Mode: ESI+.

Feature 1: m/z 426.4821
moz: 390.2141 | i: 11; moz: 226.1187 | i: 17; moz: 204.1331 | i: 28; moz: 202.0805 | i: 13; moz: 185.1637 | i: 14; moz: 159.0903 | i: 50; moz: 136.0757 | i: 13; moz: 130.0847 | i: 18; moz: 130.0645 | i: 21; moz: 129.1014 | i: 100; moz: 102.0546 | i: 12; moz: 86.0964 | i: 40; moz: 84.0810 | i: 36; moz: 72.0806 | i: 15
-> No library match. Formula: undetermined. Fragments with one fitting formula: 102.0546 C4H8NO2+, 86.0964 C5H12N+, 84.0810 C5H10N+, 72.0806 C4H10N+. Commonly read as 86.0964 (leucine or isoleucine immonium), 84.0810 (lysine or pipecolate immonium), though other structures fit. Retention 3.2 min.

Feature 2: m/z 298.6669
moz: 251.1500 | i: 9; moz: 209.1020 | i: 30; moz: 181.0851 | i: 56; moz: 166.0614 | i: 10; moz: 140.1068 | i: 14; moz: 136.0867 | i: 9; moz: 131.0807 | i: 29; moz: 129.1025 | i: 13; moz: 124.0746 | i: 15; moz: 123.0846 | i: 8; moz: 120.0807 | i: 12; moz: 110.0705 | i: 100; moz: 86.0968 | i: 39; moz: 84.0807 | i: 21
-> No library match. Formula: undetermined. Fragments with one fitting formula: 86.0968 C5H12N+, 84.0807 C5H10N+. Commonly read as 86.0968 (leucine or isoleucine immonium), 84.0807 (lysine or pipecolate immonium), though other structures fit. Retention 3.4 min.

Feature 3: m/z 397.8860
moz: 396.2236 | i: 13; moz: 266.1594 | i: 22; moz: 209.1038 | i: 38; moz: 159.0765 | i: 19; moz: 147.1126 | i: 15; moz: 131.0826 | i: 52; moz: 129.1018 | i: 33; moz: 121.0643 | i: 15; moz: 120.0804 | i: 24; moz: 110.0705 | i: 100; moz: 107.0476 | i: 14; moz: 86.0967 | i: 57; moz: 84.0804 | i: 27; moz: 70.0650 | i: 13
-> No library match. Formula: undetermined. Fragments with one fitting formula: 120.0804 C8H10N+, 86.0967 C5H12N+, 84.0804 C5H10N+, 70.0650 C4H8N+. Commonly read as 120.0804 (phenylalanine immonium), 86.0967 (leucine or isoleucine immonium), 84.0804 (lysine or pipecolate immonium), though other structures fit. Retention 3.4 min.

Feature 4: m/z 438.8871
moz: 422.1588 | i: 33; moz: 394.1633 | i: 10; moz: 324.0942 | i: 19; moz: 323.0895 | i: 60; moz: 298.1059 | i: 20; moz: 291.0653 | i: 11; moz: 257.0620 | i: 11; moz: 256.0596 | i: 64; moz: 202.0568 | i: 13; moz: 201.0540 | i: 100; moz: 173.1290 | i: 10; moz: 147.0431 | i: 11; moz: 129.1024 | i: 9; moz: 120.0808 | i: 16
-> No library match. Formula: undetermined. Fragments with one fitting formula: 120.0808 C8H10N+. Commonly read as 120.0808 (phenylalanine immonium), though other structures fit. Retention 3.5 min.

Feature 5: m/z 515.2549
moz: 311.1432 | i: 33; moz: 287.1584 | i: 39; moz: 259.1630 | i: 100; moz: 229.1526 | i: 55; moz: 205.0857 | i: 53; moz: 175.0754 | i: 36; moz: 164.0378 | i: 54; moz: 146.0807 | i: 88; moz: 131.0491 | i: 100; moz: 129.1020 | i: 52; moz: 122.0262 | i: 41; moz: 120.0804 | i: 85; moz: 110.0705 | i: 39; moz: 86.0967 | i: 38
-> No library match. Formula candidates: C28H39N2O5S+, score 0.10. Fragments with one fitting formula: 146.0807 C6H12NO3+, 120.0804 C8H10N+, 86.0967 C5H12N+. Commonly read as 120.0804 (phenylalanine immonium), 86.0967 (leucine or isoleucine immonium), though other structures fit. Retention 3.5 min.

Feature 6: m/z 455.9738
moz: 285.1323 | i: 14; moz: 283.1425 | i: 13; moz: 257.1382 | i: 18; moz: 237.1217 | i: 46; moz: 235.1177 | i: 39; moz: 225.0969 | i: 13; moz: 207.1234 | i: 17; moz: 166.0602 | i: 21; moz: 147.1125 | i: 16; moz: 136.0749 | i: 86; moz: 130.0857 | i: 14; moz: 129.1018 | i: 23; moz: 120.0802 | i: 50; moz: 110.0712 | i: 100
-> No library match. Formula: undetermined. Retention 3.6 min.

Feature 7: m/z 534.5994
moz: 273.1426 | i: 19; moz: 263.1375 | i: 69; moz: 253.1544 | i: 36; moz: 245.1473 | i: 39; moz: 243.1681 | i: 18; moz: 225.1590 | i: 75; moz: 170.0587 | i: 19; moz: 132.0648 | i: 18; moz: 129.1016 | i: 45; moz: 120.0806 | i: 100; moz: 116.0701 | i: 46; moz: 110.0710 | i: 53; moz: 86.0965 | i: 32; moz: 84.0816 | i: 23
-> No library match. Formula: undetermined. Fragments with one fitting formula: 132.0648 C5H10NO3+, 120.0806 C8H10N+, 116.0701 C5H10NO2+, 86.0965 C5H12N+, 84.0816 C5H10N+. Commonly read as 120.0806 (phenylalanine immonium), 84.0816 (lysine or pipecolate immonium), though other structures fit. Retention 3.6 min.

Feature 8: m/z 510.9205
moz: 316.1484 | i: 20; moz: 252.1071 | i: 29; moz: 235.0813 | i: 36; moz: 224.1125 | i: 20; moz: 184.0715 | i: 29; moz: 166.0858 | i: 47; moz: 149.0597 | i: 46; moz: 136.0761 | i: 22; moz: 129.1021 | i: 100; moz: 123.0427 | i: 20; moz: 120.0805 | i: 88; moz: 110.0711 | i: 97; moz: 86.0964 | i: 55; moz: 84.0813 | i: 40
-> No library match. Formula: undetermined. Fragments with one fitting formula: 120.0805 C8H10N+, 86.0964 C5H12N+, 84.0813 C5H10N+. Commonly read as 120.0805 (phenylalanine immonium), 84.0813 (lysine or pipecolate immonium), though other structures fit. Retention 3.6 min.

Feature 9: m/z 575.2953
moz: 450.2435 | i: 34 | annotation: C19H36N3O9+; moz: 357.2109 | i: 60; moz: 337.1603 | i: 63; moz: 309.1660 | i: 69; moz: 249.1481 | i: 40 | annotation: C15H21O3+; moz: 226.1179 | i: 59 | annotation: C10H16N3O3+; moz: 195.0848 | i: 30; moz: 176.0909 | i: 39; moz: 167.0922 | i: 35; moz: 155.0804 | i: 100 | annotation: C7H11N2O2+; moz: 132.1013 | i: 63 | annotation: C6H14NO2+; moz: 116.0708 | i: 27 | annotation: C5H10NO2+; moz: 110.0706 | i: 56 | annotation: C5H8N3+; moz: 86.0963 | i: 36 | annotation: C5H12N+
-> Tentative composition C24H43N6O10+. The call may need more than this one scan. (p = 0.50). Retention 3.6 min.

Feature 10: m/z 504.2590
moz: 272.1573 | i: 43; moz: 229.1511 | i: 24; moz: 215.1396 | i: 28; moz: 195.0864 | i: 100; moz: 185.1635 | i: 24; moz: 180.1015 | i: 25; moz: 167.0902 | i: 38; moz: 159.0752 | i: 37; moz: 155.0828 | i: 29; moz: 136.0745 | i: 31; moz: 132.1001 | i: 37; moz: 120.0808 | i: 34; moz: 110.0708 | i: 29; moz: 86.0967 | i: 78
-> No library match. Formula: undetermined. Fragments with one fitting formula: 120.0808 C8H10N+, 86.0967 C5H12N+. Commonly read as 120.0808 (phenylalanine immonium), 86.0967 (leucine or isoleucine immonium), though other structures fit. Retention 3.6 min.

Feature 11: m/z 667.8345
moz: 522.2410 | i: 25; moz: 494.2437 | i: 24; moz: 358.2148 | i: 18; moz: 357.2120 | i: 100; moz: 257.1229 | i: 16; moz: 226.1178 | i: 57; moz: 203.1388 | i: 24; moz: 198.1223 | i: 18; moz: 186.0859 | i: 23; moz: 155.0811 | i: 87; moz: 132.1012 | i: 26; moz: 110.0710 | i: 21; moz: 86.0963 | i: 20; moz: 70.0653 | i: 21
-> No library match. Formula: undetermined. Fragments with one fitting formula: 86.0963 C5H12N+, 70.0653 C4H8N+. Commonly read as 86.0963 (leucine or isoleucine immonium), 70.0653 (proline immonium), though other structures fit. Retention 3.7 min.

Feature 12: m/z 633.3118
moz: 616.3765 | i: 18; moz: 332.1223 | i: 11 | annotation: C16H18N3O5+; moz: 320.1233 | i: 21 | annotation: C15H18N3O5+; moz: 303.1118 | i: 12; moz: 228.0970 | i: 11 | annotation: C9H14N3O4+; moz: 207.1115 | i: 12 | annotation: C11H15N2O2+; moz: 203.0650 | i: 14 | annotation: C7H11N2O5+; moz: 201.1223 | i: 19 | annotation: C9H17N2O3+; moz: 200.1378 | i: 11 | annotation: C9H18N3O2+; moz: 175.0704 | i: 36 | annotation: C6H11N2O4+; moz: 130.0488 | i: 13 | annotation: C5H8NO3+; moz: 129.1017 | i: 28 | annotation: C6H13N2O+; moz: 120.0801 | i: 100 | annotation: C8H10N+; moz: 86.0965 | i: 22 | annotation: C5H12N+
-> Tentative composition C31H45N4O10+. This ion alone may not settle the call. (p = 0.75). Retention 3.7 min.

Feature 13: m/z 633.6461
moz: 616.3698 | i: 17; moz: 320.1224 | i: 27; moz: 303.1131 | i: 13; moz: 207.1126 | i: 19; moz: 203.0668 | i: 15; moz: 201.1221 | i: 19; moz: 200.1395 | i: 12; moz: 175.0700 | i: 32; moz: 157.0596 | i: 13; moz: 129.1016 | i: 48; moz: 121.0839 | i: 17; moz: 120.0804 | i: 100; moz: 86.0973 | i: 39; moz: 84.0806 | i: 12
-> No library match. Formula: undetermined. Fragments with one fitting formula: 120.0804 C8H10N+, 86.0973 C5H12N+, 84.0806 C5H10N+. Commonly read as 120.0804 (phenylalanine immonium), 86.0973 (leucine or isoleucine immonium), though other structures fit. Retention 3.7 min.

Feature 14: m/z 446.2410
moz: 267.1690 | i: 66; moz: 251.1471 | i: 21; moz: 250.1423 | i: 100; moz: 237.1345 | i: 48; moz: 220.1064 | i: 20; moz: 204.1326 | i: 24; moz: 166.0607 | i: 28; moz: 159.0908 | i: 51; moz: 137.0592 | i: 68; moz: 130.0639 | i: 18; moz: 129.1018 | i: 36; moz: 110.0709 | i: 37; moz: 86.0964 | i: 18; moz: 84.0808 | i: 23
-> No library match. Formula: undetermined. Fragments with one fitting formula: 86.0964 C5H12N+, 84.0808 C5H10N+. Commonly read as 86.0964 (leucine or isoleucine immonium), 84.0808 (lysine or pipecolate immonium), though other structures fit. Retention 3.9 min.

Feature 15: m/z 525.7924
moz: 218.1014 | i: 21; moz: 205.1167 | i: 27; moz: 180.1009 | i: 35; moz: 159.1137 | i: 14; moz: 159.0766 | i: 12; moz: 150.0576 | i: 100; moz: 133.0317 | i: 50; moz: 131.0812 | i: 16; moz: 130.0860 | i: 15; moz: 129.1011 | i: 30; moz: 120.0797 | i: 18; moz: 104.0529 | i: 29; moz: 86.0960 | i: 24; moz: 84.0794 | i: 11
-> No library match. Formula: undetermined. Fragments with one fitting formula: 86.0960 C5H12N+, 84.0794 C5H10N+. Commonly read as 86.0960 (leucine or isoleucine immonium), though other structures fit. Retention 4.0 min.

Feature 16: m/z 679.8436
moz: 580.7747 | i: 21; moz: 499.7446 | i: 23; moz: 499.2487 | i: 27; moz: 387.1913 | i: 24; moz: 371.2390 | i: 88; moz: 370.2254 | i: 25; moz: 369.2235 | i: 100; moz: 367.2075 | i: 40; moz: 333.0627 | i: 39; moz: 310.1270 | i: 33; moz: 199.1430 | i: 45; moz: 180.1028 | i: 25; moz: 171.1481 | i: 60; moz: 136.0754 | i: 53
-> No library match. Formula: undetermined. Retention 4.1 min.

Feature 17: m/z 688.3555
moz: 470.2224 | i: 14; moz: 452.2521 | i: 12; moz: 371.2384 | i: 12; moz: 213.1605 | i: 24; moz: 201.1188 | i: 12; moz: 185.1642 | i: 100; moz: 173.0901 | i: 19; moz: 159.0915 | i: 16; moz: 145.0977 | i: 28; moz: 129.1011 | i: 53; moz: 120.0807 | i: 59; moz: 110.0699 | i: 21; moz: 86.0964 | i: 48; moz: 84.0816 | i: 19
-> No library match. Formula: undetermined. Fragments with one fitting formula: 120.0807 C8H10N+, 86.0964 C5H12N+, 84.0816 C5H10N+. Commonly read as 120.0807 (phenylalanine immonium), 86.0964 (leucine or isoleucine immonium), 84.0816 (lysine or pipecolate immonium), though other structures fit. Retention 4.1 min.

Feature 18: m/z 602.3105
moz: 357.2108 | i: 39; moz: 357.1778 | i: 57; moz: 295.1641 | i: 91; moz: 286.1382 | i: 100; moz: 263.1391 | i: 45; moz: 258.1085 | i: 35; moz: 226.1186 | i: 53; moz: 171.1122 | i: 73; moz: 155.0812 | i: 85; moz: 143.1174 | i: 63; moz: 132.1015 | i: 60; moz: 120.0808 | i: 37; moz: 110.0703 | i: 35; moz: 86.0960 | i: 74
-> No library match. Formula: undetermined. Fragments with one fitting formula: 120.0808 C8H10N+, 86.0960 C5H12N+. Commonly read as 120.0808 (phenylalanine immonium), 86.0960 (leucine or isoleucine immonium), though other structures fit. Retention 4.1 min.

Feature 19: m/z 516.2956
moz: 480.2780 | i: 19 | annotation: C26H42NO5S+ (loss of 2 H2O); moz: 463.2640 | i: 25; moz: 462.2623 | i: 68; moz: 437.3011 | i: 27; moz: 355.2616 | i: 29; moz: 337.2509 | i: 75 | annotation: C24H33O+; moz: 319.2425 | i: 21; moz: 208.0633 | i: 21 | annotation: C7H14NO4S+; moz: 177.0541 | i: 33 | annotation: C10H9O3+; moz: 161.1312 | i: 40 | annotation: C12H17+; moz: 159.1150 | i: 30 | annotation: C12H15+; moz: 129.1028 | i: 18; moz: 126.0214 | i: 100 | annotation: C2H8NO3S+; moz: 86.0976 | i: 23 | annotation: C5H12N+
-> [M+H]+ of C26H45NO7S; a weak lead is taurohyocholic acid, CC(CCC(=O)NCCS(=O)(=O)O)C1CCC2C3C(O)C(O)C4CC(O)CCC4(C)C3CCC12C or something close to it. (p = 0.60). Retention 4.2 min.
Possible structures for C26H45NO7S [M+H]+ (probability): taurohyocholic acid, CC(CCC(=O)NCCS(=O)(=O)O)C1CCC2C3C(O)C(O)C4CC(O)CCC4(C)C3CCC12C, p=37%; CC(CCC(=O)NCCS(=O)(=O)O)C1CCC2C3(O)CCC4CC(O)CCC4(C)C3CC(O)C12C, p=7%; none of these, p=56%

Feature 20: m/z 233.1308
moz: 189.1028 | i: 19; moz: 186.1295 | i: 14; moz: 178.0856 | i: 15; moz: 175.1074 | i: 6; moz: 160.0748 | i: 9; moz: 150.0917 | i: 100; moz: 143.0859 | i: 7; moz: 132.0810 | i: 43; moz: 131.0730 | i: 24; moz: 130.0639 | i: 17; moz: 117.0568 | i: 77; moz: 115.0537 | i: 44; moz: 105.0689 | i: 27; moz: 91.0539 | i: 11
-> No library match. Formula candidates: C10H21N2O2S+, score 0.15. Fragments with one fitting formula: 132.0810 C9H10N+, 91.0539 C7H7+. Retention 4.2 min.

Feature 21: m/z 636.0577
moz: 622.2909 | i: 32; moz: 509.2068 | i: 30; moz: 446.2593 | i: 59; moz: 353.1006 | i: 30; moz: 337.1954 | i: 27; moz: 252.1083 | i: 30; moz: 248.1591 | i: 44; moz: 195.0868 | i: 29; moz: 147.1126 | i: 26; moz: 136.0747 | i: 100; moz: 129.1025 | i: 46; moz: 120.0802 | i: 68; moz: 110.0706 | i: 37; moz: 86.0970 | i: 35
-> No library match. Formula: undetermined. Fragments with one fitting formula: 86.0970 C5H12N+. Commonly read as 86.0970 (leucine or isoleucine immonium), though other structures fit. Retention 4.4 min.

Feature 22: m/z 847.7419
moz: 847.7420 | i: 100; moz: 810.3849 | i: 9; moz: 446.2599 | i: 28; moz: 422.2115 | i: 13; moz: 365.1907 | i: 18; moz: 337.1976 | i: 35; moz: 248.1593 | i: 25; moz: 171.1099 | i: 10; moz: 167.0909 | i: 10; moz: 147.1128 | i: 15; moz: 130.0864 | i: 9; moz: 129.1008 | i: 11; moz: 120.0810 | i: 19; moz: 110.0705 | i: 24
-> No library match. Formula: undetermined. Fragments with one fitting formula: 120.0810 C8H10N+. Commonly read as 120.0810 (phenylalanine immonium), though other structures fit. Retention 4.5 min.

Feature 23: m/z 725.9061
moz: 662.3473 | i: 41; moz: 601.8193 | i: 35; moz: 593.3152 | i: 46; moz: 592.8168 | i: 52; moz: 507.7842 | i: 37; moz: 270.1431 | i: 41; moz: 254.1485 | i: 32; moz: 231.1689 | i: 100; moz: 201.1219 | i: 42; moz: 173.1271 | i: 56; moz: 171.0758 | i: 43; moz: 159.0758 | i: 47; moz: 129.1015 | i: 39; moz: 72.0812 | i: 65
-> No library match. Formula: undetermined. Fragments with one fitting formula: 72.0812 C4H10N+. Retention 4.5 min.

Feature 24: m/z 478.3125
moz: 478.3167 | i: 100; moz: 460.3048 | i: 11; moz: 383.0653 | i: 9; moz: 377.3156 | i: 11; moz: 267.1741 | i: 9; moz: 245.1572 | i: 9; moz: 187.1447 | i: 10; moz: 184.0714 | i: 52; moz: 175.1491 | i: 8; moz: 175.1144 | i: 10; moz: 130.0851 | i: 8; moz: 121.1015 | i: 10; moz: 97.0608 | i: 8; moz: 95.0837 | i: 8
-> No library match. Formula: undetermined. Precursor loses H2O to 460.3048. Fragments with one fitting formula: 121.1015 C9H13+. Retention 4.6 min.

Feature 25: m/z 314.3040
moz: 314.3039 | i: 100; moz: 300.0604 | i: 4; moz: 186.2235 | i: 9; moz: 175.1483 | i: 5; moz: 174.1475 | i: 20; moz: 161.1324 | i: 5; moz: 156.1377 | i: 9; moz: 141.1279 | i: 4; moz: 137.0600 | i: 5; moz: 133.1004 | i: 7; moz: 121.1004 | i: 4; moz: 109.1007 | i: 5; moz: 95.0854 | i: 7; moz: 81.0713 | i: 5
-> Tentative composition C19H40NO2+. Retention 5.3 min.

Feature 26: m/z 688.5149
moz: 688.5165 | i: 27 | annotation: C34H74NO12+ precursor; moz: 672.4984 | i: 10; moz: 671.4890 | i: 25 | annotation: C34H71O12+ (loss of NH3); moz: 301.2713 | i: 15 | annotation: C18H37O3+; moz: 257.2441 | i: 18 | annotation: C16H33O2+; moz: 221.1369 | i: 13 | annotation: C10H21O5+; moz: 213.2212 | i: 10 | annotation: C14H29O+; moz: 197.0764 | i: 10; moz: 181.0818 | i: 11; moz: 177.1107 | i: 62 | annotation: C8H17O4+; moz: 169.1943 | i: 14 | annotation: C12H25+; moz: 133.0848 | i: 100 | annotation: C6H13O3+; moz: 123.0412 | i: 14; moz: 89.0595 | i: 41 | annotation: C4H9O2+
-> C34H74NO12+; most likely C34H70O12 as [M+NH4]+. No structure assigned. Likely class: Organooxygen compounds. (p = 0.83). Retention 7.3 min.
Possible structures for C34H70O12 [M+NH4]+ (probability): CCCCCCCCCCCCOCCOCCOCCOCCOCCOCCOCCOCCOCCOCCOCCO, p=48%; none of these, p=52%

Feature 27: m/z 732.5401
moz: 732.5323 | i: 30; moz: 715.5141 | i: 27 | annotation: C36H75O13+ (loss of NH3); moz: 329.1556 | i: 27 | annotation: C16H25O7+; moz: 257.2454 | i: 20 | annotation: C16H33O2+; moz: 237.1084 | i: 26; moz: 209.0764 | i: 21; moz: 193.0833 | i: 20 | annotation: C11H13O3+; moz: 177.1112 | i: 50 | annotation: C8H17O4+; moz: 169.1939 | i: 20 | annotation: C12H25+; moz: 137.0594 | i: 27 | annotation: C8H9O2+; moz: 133.0842 | i: 100 | annotation: C6H13O3+; moz: 127.1496 | i: 19; moz: 123.0408 | i: 49; moz: 89.0590 | i: 88 | annotation: C4H9O2+
-> C36H78NO13+; most likely C36H74O13 as [M+NH4]+. No structure assigned. (p = 0.76). Retention 7.3 min.
Possible structures for C36H74O13 [M+NH4]+ (probability): CCCCCCCCCCCCOCCOCCOCCOCCOCCOCCOCCOCCOCCOCCOCCOCCO, p=44%; CCCCCCOCCOCCOCCOCCOCCOCCOCCOCCOCCOCCOCCOCCOCCCCCC, p=6%; CCCCCCCOCCOCCOCCOCCOCCOCCOCCOCCOCCOCCOCCOCCOCCCCC, p=5%; CCCCCCCCCCCCC(O)COCCOCCOCCOCCOCCOCCOCCOCCOCCOCCOCCO, p=4%; CCCCCCCCOCCOCCOCCOCCOCCOCCOCCOCCOCCOCCOCCOCCOCCCC, p=4%; none of these, p=37%

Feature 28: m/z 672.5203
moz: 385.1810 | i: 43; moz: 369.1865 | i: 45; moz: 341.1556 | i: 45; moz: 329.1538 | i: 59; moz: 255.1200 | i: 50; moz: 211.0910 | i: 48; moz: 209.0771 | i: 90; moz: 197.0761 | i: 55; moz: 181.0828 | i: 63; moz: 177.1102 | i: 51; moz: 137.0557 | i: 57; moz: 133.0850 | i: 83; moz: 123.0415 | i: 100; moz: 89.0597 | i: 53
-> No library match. Formula: undetermined. Fragments with one fitting formula: 89.0597 C4H9O2+. Commonly read as 89.0597 (polyethylene glycol unit), though other structures fit. Retention 8.0 min.

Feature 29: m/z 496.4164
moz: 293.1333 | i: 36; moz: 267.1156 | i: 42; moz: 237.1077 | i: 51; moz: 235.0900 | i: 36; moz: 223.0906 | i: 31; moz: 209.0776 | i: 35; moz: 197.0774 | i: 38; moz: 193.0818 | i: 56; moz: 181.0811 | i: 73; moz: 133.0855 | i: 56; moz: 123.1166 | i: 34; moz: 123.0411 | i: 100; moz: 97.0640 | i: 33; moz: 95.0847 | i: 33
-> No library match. Formula: undetermined. Fragments with one fitting formula: 123.1166 C9H15+. Retention 8.1 min.

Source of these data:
Sample origin: Mus musculus
Acquired on: maXis
Study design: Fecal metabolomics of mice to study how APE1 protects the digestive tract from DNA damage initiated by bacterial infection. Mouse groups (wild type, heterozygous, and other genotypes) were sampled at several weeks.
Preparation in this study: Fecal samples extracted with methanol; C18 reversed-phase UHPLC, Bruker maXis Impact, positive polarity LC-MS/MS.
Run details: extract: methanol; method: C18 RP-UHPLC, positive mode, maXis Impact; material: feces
Project: SEED Mouse Fecal
Keywords: mouse, fecal, SEED
Accession: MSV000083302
